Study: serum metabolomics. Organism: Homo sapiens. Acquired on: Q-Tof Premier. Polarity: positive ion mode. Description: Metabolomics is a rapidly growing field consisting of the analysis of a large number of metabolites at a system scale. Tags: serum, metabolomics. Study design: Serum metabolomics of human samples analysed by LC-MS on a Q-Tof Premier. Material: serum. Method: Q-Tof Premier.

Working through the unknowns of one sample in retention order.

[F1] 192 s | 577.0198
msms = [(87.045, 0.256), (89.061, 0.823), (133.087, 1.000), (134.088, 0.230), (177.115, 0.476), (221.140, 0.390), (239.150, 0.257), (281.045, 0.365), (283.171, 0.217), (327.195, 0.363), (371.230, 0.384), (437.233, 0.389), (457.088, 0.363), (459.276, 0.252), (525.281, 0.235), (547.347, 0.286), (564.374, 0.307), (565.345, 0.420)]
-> By mass alone: 89.061 C4H9O2+, 87.045 C4H7O2+. No formula scored well. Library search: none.

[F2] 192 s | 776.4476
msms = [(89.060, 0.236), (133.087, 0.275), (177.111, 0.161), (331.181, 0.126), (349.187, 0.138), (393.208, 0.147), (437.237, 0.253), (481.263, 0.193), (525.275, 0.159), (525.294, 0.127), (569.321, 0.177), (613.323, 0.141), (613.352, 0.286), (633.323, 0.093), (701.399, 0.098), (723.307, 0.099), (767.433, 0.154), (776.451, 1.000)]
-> By mass alone: 89.060 C4H9O2+. No formula scored well. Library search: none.

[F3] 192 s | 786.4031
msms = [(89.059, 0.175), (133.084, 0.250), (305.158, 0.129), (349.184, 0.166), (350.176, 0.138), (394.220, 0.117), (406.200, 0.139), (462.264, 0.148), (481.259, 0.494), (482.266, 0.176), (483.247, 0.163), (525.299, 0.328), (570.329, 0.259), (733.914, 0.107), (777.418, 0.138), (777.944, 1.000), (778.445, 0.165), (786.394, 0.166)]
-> By mass alone: 89.059 C4H9O2+. No formula scored well. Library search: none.

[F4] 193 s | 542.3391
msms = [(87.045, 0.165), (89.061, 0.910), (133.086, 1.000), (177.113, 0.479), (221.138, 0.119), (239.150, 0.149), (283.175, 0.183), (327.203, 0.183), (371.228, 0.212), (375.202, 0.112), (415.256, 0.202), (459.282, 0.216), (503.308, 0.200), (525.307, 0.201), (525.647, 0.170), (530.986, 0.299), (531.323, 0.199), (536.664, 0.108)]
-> By mass alone: 89.061 C4H9O2+, 87.045 C4H7O2+. No formula scored well. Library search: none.

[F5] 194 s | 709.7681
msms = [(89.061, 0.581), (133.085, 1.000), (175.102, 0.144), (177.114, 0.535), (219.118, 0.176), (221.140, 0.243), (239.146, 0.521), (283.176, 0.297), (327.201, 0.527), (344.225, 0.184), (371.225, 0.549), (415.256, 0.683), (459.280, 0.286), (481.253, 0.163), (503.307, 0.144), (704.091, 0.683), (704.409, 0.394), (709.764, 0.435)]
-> By mass alone: 89.061 C4H9O2+. No formula scored well. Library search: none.

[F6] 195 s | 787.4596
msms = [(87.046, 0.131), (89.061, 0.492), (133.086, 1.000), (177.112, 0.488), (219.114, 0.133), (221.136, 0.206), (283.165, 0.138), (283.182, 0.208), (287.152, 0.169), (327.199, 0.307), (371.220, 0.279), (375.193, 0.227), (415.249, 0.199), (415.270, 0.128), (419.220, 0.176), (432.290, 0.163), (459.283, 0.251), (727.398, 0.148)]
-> By mass alone: 89.061 C4H9O2+, 87.046 C4H7O2+. No formula scored well. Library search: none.

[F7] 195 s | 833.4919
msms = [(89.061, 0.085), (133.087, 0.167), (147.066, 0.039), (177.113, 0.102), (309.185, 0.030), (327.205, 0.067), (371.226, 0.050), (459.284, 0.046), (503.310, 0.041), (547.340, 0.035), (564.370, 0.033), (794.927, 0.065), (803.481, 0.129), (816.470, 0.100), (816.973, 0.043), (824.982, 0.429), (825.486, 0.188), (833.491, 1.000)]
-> Losses from the precursor: NH3 to 816.470, CH2O to 803.481. By mass alone: 89.061 C4H9O2+. No formula scored well. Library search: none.

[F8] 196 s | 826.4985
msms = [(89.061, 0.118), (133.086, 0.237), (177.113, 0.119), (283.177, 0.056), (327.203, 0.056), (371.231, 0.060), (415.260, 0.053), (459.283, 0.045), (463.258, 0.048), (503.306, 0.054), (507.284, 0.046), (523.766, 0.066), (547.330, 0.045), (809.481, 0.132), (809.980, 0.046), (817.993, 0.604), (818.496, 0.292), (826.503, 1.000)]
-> Losses from the precursor: NH3 to 809.481. By mass alone: 89.061 C4H9O2+. No formula scored well. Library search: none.

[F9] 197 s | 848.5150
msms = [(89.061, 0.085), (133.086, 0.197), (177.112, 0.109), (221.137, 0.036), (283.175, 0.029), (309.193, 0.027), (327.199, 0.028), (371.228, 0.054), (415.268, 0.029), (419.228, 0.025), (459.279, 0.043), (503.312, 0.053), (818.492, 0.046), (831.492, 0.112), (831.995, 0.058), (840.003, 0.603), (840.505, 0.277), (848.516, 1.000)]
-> Losses from the precursor: NH3 to 831.492. By mass alone: 89.061 C4H9O2+. No formula scored well. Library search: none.

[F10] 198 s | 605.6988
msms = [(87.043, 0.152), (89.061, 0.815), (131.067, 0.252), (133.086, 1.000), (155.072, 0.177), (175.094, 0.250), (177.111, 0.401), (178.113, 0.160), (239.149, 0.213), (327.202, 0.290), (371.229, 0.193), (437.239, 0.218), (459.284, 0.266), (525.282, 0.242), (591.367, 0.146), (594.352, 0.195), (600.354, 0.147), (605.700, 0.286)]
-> By mass alone: 89.061 C4H9O2+, 87.043 C4H7O2+. No formula scored well. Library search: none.

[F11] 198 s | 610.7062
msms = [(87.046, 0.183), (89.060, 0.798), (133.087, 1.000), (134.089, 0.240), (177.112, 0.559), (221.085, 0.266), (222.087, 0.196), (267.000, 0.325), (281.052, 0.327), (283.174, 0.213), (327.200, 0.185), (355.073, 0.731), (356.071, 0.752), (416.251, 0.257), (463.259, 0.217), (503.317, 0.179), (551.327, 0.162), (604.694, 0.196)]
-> By mass alone: 89.060 C4H9O2+, 87.046 C4H7O2+. No formula scored well. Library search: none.

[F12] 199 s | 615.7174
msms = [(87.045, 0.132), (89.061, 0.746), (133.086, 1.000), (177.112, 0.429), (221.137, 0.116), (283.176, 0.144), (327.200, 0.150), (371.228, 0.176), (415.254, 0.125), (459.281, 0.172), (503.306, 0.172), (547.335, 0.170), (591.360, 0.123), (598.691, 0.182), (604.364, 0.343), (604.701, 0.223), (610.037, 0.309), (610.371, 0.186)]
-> Losses from the precursor: NH3 to 598.691. By mass alone: 89.061 C4H9O2+, 87.045 C4H7O2+. No formula scored well. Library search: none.

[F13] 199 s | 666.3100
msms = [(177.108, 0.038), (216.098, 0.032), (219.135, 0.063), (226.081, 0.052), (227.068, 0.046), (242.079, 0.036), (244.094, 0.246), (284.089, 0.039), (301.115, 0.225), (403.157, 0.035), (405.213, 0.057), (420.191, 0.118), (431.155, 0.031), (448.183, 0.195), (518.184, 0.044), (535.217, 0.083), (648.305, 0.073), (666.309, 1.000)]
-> Losses from the precursor: H2O to 648.305. No formula scored well. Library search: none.

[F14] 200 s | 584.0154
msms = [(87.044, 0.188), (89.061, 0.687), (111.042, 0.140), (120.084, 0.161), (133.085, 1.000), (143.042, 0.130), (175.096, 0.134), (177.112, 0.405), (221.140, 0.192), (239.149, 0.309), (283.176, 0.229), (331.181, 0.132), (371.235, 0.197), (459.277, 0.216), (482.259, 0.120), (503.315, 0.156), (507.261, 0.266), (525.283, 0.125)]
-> By mass alone: 89.061 C4H9O2+, 87.044 C4H7O2+. No formula scored well. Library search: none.

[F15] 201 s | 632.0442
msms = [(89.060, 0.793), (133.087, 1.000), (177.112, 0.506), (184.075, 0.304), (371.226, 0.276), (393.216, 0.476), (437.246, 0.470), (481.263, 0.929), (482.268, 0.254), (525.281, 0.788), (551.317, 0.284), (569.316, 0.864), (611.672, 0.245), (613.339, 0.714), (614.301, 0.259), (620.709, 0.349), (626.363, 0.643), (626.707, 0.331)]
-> By mass alone: 89.060 C4H9O2+. No formula scored well. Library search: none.

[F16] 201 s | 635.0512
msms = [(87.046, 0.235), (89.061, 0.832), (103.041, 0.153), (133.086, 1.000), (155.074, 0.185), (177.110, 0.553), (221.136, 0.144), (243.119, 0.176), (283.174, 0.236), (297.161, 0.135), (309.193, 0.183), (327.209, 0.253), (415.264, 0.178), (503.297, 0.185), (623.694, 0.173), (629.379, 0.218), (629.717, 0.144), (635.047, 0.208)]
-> By mass alone: 89.061 C4H9O2+, 87.046 C4H7O2+. No formula scored well. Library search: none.

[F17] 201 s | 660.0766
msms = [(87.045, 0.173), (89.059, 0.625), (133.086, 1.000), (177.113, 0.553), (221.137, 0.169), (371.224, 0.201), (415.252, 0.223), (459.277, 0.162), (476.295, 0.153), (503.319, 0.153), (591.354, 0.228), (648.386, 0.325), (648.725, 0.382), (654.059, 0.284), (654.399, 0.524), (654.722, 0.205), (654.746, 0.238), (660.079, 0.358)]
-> By mass alone: 89.059 C4H9O2+, 87.045 C4H7O2+. No formula scored well. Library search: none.

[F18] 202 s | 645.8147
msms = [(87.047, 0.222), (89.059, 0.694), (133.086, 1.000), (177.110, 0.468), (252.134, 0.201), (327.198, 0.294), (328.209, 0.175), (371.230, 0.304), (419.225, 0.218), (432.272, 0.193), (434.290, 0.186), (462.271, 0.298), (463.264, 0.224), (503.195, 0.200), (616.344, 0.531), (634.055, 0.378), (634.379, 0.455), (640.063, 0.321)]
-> By mass alone: 89.059 C4H9O2+. No formula scored well. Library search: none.

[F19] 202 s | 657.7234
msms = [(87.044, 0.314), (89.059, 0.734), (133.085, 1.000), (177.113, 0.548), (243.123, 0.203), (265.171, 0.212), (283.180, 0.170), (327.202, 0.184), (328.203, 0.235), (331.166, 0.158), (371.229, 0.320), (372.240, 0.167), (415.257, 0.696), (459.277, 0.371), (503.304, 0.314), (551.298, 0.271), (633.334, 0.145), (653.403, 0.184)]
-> By mass alone: 89.059 C4H9O2+, 87.044 C4H7O2+. No formula scored well. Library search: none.

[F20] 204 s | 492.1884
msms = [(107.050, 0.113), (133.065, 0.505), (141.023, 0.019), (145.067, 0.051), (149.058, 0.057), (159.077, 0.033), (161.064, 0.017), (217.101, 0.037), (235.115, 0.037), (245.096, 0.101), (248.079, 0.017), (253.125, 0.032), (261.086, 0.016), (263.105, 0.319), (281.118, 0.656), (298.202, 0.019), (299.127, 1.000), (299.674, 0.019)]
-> Tentatively Enterolactone 3''-glucuronide, O=C1OCC(Cc2cccc(OC3OC(C(=O)O)C(O)C(O)C3O)c2)C1Cc1cccc(O)c1 or a related isomer (C24H26O10, [M+NH4]+). (p = 0.52).
Structure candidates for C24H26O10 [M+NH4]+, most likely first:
- Enterolactone 3''-glucuronide, O=C1OCC(Cc2cccc(OC3OC(C(=O)O)C(O)C(O)C3O)c2)C1Cc1cccc(O)c1, p=0.26
- Enterolactone 3'-glucuronide, O=C1OCC(Cc2cccc(O)c2)C1Cc1cccc(OC2OC(C(=O)O)C(O)C(O)C2O)c1, p=0.24
- other, p=0.50

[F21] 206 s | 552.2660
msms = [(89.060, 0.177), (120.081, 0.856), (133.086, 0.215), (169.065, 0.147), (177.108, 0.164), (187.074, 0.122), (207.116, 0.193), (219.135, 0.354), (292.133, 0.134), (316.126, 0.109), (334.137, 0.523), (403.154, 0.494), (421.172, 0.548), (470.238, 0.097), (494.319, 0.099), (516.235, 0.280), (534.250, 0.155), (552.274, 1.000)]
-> Best ion formula, uncertain: C25H38N5O9+. (p = 0.54)

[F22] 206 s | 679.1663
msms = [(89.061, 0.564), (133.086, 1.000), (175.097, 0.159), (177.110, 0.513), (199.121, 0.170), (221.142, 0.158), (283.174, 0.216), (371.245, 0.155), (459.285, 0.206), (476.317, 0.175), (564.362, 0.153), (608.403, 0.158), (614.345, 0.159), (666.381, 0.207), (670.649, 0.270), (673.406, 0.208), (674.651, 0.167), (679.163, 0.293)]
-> By mass alone: 89.061 C4H9O2+. No formula scored well. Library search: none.

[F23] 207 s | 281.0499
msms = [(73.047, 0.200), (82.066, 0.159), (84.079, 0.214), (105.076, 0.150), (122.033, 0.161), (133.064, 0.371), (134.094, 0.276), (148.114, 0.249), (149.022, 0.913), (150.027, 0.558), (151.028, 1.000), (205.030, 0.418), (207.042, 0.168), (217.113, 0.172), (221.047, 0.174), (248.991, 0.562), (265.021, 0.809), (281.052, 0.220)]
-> No formula scored well. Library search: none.

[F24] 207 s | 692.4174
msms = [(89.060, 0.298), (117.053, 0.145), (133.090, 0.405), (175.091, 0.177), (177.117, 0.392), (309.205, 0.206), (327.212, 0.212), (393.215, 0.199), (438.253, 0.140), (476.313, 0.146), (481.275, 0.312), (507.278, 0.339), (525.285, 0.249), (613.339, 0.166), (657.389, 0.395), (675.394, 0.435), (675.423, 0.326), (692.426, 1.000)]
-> Losses from the precursor: NH3 to 675.394. By mass alone: 89.060 C4H9O2+. No formula scored well. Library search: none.

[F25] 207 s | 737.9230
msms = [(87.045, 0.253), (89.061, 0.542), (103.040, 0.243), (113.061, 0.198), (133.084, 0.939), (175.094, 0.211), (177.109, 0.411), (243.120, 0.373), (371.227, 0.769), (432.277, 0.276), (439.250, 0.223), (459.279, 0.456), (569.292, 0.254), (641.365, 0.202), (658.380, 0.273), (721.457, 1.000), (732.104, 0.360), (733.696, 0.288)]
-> By mass alone: 89.061 C4H9O2+, 87.045 C4H7O2+. No formula scored well. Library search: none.
